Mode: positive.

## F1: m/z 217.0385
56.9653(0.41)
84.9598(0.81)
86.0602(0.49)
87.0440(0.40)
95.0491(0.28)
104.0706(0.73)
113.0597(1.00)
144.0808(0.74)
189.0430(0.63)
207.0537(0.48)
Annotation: Mass differences fit CO to 189.0430. Fragments with one fitting formula: 113.0597 C6H9O2+, 95.0491 C6H7O+, 87.0440 C4H7O2+, 86.0602 C4H8NO+. Formula: undetermined. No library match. Observed at 2.3 min.

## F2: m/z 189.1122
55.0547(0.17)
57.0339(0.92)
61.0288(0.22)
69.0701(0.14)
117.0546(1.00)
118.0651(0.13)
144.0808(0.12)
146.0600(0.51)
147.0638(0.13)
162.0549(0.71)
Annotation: Best ion formula, uncertain: C9H17O4+. This spectrum alone may not be enough to confirm it. Observed at 2.3 min.
Fragment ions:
  55.0547 = C4H7+ loss of C5H10O4
  57.0339 = C3H5O+ loss of C6H12O3
  61.0288 = C2H5O2+ loss of C7H12O2
  69.0701 = C5H9+ loss of C4H8O4
  117.0546 = C5H9O3+ loss of C4H8O

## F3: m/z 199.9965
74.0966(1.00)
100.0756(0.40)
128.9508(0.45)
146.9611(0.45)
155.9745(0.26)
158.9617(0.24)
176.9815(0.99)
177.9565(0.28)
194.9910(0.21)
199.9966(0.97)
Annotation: Likely inorganic or metal-containing ion. Observed at 2.3 min.

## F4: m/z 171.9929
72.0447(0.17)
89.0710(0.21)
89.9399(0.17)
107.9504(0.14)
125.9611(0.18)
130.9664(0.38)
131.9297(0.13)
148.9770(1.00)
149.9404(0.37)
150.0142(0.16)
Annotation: Likely inorganic or metal-containing ion. Observed at 2.3 min.

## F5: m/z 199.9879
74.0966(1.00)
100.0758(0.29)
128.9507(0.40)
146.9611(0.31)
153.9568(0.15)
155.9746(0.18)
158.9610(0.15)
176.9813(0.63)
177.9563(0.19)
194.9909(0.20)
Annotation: Likely inorganic or metal-containing ion. Observed at 2.3 min.

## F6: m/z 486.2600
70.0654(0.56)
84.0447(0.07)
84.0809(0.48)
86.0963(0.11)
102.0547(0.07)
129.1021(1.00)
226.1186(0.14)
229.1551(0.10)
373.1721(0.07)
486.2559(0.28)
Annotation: Fragments with one fitting formula: 102.0547 C4H8NO2+, 86.0963 C5H12N+, 84.0809 C5H10N+, 84.0447 C4H6NO+, 70.0654 C4H8N+. Commonly read as 84.0809 (lysine or pipecolate immonium), 70.0654 (proline immonium), though other structures fit. Ranked ion formulas (unconfirmed): C26H36N3O6+ (76% of fragment height). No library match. Observed at 2.3 min.

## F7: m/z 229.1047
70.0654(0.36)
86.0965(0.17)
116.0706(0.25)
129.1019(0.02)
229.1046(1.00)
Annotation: Fragments with one fitting formula: 86.0965 C5H12N+, 70.0654 C4H8N+. Commonly read as 86.0965 (leucine or isoleucine immonium), 70.0654 (proline immonium), though other structures fit. Formula: undetermined. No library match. Observed at 2.4 min.

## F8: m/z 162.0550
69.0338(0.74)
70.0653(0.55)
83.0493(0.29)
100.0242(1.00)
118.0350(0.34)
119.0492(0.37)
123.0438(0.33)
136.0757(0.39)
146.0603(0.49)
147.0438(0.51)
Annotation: Best ion formula, uncertain: C9H8NO2+. This spectrum alone may not be enough to confirm it. Observed at 2.4 min.

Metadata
Organism: Escherichia coli
Acquired on: Q Exactive
Study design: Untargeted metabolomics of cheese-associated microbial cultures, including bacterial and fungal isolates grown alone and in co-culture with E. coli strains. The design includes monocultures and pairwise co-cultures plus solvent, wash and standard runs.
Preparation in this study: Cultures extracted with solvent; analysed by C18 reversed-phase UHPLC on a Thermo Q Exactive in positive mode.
Method: C18 RP-UHPLC positive, Q Exactive
Title: cheese cultures - Jan 2018
